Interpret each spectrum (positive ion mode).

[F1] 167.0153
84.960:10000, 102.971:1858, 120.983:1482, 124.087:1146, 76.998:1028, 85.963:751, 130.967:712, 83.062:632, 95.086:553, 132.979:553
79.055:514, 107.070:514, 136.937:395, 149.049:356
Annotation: Likely inorganic or metal-containing ion. RT = 414 s

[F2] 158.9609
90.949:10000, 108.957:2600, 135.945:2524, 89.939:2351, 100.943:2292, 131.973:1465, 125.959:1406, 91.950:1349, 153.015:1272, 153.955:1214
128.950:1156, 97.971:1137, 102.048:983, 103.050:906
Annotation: Likely inorganic or metal-containing ion. This scan alone may not settle the call. RT = 415 s

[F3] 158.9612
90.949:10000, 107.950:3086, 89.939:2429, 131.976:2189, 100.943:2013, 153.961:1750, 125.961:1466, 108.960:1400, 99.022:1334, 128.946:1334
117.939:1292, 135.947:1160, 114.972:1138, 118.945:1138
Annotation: Likely inorganic or metal-containing ion. RT = 416 s

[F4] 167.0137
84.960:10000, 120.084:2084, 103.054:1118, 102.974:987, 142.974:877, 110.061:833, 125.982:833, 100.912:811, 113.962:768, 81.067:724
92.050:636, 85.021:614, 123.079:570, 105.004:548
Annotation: Likely inorganic or metal-containing ion. RT = 417 s

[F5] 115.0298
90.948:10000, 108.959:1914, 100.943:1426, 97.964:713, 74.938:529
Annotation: Likely inorganic or metal-containing ion. RT = 418 s

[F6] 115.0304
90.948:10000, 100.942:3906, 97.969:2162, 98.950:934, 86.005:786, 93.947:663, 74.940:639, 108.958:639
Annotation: Likely inorganic or metal-containing ion. This scan alone may not settle the call. RT = 419 s

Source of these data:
Source: Mus musculus
Acquired on: maXis
Study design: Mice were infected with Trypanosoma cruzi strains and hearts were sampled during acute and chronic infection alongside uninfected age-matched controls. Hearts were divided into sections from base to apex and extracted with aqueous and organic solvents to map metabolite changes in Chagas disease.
Health: uninfected control
Material: heart tissue
Data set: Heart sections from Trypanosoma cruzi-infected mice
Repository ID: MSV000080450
